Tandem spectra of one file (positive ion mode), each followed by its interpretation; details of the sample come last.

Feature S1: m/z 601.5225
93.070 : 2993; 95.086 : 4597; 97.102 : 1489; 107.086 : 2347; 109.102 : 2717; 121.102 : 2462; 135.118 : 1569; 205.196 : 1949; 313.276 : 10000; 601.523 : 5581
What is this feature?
Best ion formula, uncertain: C39H69O4+. It comes off at 16.7 min.
Fragment ions: 601.523: C39H69O4+ (precursor); 313.276: C19H37O3+; 205.196: C15H25+; 135.118: C10H15+; 121.102: C9H13+; 109.102: C8H13+; 107.086: C8H11+; 97.102: C7H13+; 95.086: C7H11+; 93.070: C7H9+

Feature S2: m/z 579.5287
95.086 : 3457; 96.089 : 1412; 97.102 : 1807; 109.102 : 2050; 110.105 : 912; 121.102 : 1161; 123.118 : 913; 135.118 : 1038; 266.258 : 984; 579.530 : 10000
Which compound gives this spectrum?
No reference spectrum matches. Formula: undetermined. Small ions: 135.118 C10H15+, 123.118 C9H15+, 121.102 C9H13+, 109.102 C8H13+, 97.102 C7H13+, 95.086 C7H11+. It comes off at 17.0 min.

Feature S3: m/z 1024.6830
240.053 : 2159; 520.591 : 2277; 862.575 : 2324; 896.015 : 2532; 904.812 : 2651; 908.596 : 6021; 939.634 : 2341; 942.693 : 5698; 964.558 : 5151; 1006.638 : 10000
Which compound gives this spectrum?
Best ion formula, uncertain: C52H98NO18+. This scan alone may not settle the call. It comes off at 18.0 min.

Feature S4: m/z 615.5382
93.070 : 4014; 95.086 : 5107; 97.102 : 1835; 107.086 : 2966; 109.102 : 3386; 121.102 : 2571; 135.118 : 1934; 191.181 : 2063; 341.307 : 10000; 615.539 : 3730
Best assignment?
Best ion formula, uncertain: C40H71O4+. Class: Glycerolipids. Confidence 0.87. It comes off at 17.7 min.
Fragment ions: 615.539: C40H71O4+ (precursor); 341.307: C21H41O3+; 191.181: C14H23+; 135.118: C10H15+; 121.102: C9H13+; 109.102: C8H13+; 107.086: C8H11+; 97.102: C7H13+; 95.086: C7H11+; 93.070: C7H9+

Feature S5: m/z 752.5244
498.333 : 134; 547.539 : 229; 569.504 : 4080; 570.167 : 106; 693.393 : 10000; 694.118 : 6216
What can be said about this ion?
Best ion formula, uncertain: C40H76NNaO8P+. Some main peaks are unassigned, so the spectrum may be mixed. It comes off at 16.8 min.

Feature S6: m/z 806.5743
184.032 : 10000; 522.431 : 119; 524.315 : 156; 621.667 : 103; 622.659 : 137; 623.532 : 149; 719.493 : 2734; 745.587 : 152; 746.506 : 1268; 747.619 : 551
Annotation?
Best ion formula, uncertain: C46H81NO8P+. Class: Glycerophospholipids. Confidence 0.74. It comes off at 17.8 min.
Fragment ions: 719.493: C41H70NO7P+•

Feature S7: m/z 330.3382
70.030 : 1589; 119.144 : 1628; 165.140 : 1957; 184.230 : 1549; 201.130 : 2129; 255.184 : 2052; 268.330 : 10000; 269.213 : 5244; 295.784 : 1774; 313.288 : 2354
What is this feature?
Best ion formula, uncertain: C20H44NO2+. Some main peaks are unassigned, so the spectrum may be mixed. It comes off at 17.7 min.

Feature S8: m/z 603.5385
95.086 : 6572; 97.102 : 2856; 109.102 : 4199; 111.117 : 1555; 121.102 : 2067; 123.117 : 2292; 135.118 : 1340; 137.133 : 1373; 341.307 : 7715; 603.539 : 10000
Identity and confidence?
C39H71O4+; most likely C39H72O5 as [M+H-H2O]+. No structure assigned. Class: Glycerolipids. Confidence 0.89. It comes off at 18.2 min.
Fragment ions: 603.539: C39H71O4+ (precursor); 341.307: C21H41O3+; 137.133: C10H17+; 135.118: C10H15+; 123.117: C9H15+; 121.102: C9H13+; 111.117: C8H15+; 109.102: C8H13+; 97.102: C7H13+; 95.086: C7H11+

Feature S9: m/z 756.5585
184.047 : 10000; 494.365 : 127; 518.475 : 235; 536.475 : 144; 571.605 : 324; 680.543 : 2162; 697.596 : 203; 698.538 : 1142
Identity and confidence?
Best ion formula, uncertain: C42H79NO8P+. This scan alone may not settle the call. Some main peaks are unassigned, so the spectrum may be mixed. It comes off at 17.3 min.

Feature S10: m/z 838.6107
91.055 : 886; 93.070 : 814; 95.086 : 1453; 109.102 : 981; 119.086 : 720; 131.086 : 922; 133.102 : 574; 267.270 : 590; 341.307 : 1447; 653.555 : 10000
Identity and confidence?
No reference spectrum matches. Formula: undetermined. Small ions: 133.102 C10H13+, 131.086 C10H11+, 119.086 C9H11+, 109.102 C8H13+, 95.086 C7H11+, 93.070 C7H9+, 91.055 C7H7+. It comes off at 17.6 min.

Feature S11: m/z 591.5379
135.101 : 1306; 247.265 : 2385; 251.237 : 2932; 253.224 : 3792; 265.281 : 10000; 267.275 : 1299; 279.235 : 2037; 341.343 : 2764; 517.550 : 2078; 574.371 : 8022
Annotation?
Best ion formula, uncertain: C38H71O4+. Some main peaks are unassigned, so the spectrum may be mixed. It comes off at 17.9 min.

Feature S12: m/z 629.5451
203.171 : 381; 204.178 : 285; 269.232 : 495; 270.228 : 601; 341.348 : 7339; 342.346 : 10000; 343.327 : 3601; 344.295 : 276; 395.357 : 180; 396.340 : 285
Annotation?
Best ion formula, uncertain: C41H71O4+. The selected precursor is its M+2 isotope peak. It comes off at 17.3 min.

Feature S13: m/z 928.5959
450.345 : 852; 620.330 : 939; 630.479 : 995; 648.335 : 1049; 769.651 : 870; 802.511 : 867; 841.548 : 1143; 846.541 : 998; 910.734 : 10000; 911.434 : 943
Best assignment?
Best ion formula, uncertain: C49H87NO13P+. It comes off at 16.8 min.

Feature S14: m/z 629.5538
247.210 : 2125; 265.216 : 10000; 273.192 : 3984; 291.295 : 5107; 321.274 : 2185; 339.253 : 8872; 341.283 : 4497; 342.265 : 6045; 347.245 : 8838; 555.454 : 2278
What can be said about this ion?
Best ion formula, uncertain: C41H73O4+. This scan alone may not settle the call. Some main peaks are unassigned, so the spectrum may be mixed. It comes off at 17.8 min.

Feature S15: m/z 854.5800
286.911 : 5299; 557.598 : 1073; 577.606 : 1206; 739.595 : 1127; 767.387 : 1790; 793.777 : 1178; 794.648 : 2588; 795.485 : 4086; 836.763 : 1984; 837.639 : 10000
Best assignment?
Best ion formula, uncertain: C43H85NO13P+. It comes off at 16.9 min.

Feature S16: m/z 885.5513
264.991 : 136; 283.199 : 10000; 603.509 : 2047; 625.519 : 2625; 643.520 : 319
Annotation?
Best ion formula, uncertain: C47H82O13P+. Some main peaks are unassigned, so the spectrum may be mixed. It comes off at 17.1 min.

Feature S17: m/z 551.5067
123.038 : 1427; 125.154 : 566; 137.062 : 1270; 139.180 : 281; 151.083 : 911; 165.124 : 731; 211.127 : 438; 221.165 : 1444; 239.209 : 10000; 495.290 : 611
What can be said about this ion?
Composition C35H67O4+; not identified further. This scan alone may not settle the call. Some main peaks are unassigned, so the spectrum may be mixed. It comes off at 16.7 min.

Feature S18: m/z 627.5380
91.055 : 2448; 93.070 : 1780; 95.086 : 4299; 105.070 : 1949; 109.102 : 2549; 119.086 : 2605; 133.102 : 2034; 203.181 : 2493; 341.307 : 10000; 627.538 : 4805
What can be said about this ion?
Best ion formula, uncertain: C41H71O4+. It comes off at 17.4 min.
Fragment ions: 627.538: C41H71O4+ (precursor); 341.307: C21H41O3+; 203.181: C15H23+; 133.102: C10H13+; 119.086: C9H11+; 109.102: C8H13+; 105.070: C8H9+; 95.086: C7H11+; 93.070: C7H9+; 91.055: C7H7+

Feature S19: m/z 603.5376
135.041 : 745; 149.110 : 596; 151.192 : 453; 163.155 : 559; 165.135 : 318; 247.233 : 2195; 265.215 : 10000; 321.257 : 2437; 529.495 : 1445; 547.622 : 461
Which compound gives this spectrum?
Composition C39H71O4+; not identified further. This scan alone may not settle the call. It comes off at 17.1 min.

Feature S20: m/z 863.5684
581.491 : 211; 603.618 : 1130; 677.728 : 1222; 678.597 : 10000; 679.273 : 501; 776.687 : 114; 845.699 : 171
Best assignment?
Best ion formula, uncertain: C45H84O13P+. This ion alone may not settle the call. It comes off at 17.1 min.

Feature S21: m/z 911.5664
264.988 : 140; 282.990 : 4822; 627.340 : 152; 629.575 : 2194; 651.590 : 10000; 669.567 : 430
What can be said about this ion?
C47H85NaO13P+; most likely C47H85O13P as [M+Na]+. No structure assigned. This scan alone may not settle the call. Confidence 0.80. It comes off at 18.0 min.
Fragment ions: 669.567: C38H78NaO7+; 651.590: C41H80O3P+; 629.575: C38H77O6+

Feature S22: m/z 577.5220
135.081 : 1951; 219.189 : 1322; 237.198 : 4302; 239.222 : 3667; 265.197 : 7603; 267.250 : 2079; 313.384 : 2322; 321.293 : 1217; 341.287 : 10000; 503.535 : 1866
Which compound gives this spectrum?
Composition C37H69O4+; not identified further. This scan alone may not settle the call. Some main peaks are unassigned, so the spectrum may be mixed. It comes off at 17.4 min.

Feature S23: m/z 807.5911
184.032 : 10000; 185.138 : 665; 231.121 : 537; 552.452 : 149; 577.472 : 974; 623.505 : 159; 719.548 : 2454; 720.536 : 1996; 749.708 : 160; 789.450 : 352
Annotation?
Probably PC 34:2;O2, C42H80NO10P, as [M+NH4]+. This scan alone may not settle the call. Confidence 0.74. It comes off at 17.3 min.

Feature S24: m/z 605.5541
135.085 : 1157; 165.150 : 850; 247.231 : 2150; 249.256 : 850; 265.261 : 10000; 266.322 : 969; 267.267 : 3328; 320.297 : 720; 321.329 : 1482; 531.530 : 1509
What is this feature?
Composition C39H73O4+; not identified further. This scan alone may not settle the call. Some main peaks are unassigned, so the spectrum may be mixed. It comes off at 17.6 min.

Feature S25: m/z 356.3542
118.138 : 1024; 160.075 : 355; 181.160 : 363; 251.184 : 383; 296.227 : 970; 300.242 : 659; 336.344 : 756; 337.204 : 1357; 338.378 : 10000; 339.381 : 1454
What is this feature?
Composition C22H46NO2+; not identified further. Some main peaks are unassigned, so the spectrum may be mixed. It comes off at 17.5 min.

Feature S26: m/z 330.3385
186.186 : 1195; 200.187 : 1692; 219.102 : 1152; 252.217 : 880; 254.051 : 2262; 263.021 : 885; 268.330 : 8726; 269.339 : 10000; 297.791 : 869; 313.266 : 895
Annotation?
Best ion formula, uncertain: C20H44NO2+. Some main peaks are unassigned, so the spectrum may be mixed. It comes off at 16.7 min.

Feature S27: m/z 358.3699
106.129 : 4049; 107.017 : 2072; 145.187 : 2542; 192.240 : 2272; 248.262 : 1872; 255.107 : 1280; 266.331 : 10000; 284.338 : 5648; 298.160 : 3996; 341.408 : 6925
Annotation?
Best ion formula, uncertain: C22H48NO2+. It comes off at 17.7 min.

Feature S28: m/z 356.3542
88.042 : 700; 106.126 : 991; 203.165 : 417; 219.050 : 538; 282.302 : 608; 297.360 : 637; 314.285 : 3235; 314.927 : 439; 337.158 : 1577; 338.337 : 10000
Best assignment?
Best ion formula, uncertain: C22H46NO2+. Some main peaks are unassigned, so the spectrum may be mixed. It comes off at 16.8 min.

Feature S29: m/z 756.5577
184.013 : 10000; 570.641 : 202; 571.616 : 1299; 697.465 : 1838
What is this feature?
Best ion formula, uncertain: C42H79NO8P+. This scan alone may not settle the call. It comes off at 18.0 min.

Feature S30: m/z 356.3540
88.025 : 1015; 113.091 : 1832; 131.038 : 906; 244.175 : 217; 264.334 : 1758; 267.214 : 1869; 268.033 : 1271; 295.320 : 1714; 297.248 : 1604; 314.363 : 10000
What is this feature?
Best ion formula, uncertain: C22H46NO2+. Some main peaks are unassigned, so the spectrum may be mixed. It comes off at 18.1 min.

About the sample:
Organism or sample type: Homo sapiens
Mass spectrometer: LTQ Orbitrap Velos
Preparation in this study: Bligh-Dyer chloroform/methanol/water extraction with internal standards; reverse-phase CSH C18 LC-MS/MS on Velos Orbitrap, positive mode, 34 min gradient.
Run details: treatment: viral protein orf7b plasmid; time: 48 h; strain: HEK293T; material: cells
Study: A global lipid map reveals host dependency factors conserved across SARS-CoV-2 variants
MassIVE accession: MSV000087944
